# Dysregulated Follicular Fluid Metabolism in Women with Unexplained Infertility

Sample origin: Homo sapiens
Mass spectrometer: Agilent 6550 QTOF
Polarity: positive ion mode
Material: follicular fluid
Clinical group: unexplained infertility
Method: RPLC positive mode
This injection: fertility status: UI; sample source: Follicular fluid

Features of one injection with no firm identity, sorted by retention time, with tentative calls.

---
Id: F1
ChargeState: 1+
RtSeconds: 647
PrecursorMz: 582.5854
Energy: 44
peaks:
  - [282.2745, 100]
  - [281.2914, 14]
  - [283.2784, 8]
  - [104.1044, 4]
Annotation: Best ion formula, uncertain: C36H76N3O2+. Another ion of the same compound would help confirm this. Much of the strong signal is not assigned to this ion.

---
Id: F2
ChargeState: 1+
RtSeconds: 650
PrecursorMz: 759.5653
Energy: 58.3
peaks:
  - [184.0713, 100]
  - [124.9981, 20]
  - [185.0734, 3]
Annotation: Probably PC 34:2, C42H80NO8P, as [M+H]+. What was isolated is the M+1 isotope of that ion. Estimated probability 0.82.

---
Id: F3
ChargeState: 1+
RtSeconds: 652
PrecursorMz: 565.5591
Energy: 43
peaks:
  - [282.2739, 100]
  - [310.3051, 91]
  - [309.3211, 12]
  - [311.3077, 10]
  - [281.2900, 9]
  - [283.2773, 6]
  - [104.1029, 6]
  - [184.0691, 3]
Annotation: Composition C36H73N2O2+; not identified further. A better scan would help confirm this. Much of the strong signal is not assigned to this ion.

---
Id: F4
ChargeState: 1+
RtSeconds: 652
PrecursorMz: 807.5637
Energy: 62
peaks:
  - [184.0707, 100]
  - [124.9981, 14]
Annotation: Probably PC 38:6, C46H80NO8P, as [M+H]+. What was isolated is the M+1 isotope of that ion. Estimated probability 0.81.

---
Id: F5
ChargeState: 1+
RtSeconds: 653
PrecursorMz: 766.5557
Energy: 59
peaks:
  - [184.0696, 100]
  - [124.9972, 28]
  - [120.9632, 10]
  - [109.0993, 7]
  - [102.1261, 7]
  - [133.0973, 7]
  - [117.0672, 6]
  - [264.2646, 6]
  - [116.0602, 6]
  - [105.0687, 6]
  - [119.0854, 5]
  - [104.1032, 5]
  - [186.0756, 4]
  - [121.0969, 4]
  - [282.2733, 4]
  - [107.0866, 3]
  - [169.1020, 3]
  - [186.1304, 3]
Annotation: Fragments with one fitting formula: 119.0854 C9H11+, 109.0993 C8H13+, 105.0687 C8H9+, 102.1261 C6H16N+.

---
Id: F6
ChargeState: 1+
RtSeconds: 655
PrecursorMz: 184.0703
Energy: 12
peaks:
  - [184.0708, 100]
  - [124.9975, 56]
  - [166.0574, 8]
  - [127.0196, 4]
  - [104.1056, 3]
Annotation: Losses from the precursor: C3H9N to 124.9975. Formula candidates: C7H10N3O3+ 0.88. Top candidate: [M+H]+ of C7H9N3O3.

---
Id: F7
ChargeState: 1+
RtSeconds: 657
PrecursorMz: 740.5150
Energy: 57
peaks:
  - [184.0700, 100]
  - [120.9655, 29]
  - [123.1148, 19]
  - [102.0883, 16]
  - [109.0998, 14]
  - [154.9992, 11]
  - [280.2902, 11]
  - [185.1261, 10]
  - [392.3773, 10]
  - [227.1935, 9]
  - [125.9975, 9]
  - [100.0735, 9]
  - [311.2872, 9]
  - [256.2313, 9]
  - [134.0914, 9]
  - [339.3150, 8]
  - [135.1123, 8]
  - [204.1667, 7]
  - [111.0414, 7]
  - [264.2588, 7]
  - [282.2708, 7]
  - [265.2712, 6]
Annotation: Composition C41H75NO8P+; not identified further. A better scan would help confirm this.

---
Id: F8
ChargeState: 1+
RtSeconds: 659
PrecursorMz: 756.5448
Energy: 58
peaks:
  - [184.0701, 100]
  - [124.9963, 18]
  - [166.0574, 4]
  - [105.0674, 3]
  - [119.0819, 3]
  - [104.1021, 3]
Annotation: Composition C42H79NO8P+; not identified further. A better scan would help confirm this.
